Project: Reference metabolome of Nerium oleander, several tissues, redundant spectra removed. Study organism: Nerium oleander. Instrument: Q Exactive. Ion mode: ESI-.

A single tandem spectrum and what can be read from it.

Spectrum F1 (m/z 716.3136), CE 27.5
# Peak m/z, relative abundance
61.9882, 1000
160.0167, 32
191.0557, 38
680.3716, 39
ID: Ranked ion formulas (unconfirmed): C33H50NO16-, score 0.48.
